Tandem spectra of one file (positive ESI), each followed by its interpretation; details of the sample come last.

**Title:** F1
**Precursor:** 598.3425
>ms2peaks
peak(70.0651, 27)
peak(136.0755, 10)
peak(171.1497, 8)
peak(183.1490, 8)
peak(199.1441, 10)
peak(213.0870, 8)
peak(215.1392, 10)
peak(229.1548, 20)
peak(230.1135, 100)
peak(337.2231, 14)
Low-mass fragments fit 136.0755 C8H10NO+, 70.0651 C4H8N+. RT 6.0 min.

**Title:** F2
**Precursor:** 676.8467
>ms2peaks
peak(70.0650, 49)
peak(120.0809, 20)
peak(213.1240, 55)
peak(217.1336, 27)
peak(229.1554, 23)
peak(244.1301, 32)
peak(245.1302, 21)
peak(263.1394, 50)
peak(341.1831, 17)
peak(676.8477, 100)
Low-mass fragments fit 70.0650 C4H8N+. RT 6.0 min.

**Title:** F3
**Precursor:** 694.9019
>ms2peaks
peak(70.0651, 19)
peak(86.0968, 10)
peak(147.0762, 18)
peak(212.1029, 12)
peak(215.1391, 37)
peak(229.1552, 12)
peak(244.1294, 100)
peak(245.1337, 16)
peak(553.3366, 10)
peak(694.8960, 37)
Low-mass fragments fit 147.0762 C5H11N2O3+, 86.0968 C5H12N+, 70.0651 C4H8N+. RT 6.3 min.

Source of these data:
Species: Burkholderia
MS platform: impact
Sample: genotype: hmgA variant; medium: LB; extract: solid-phase extraction; strain: Burkholderia cenocepacia K56-2
Study: Burkholderia trimethoprim LB
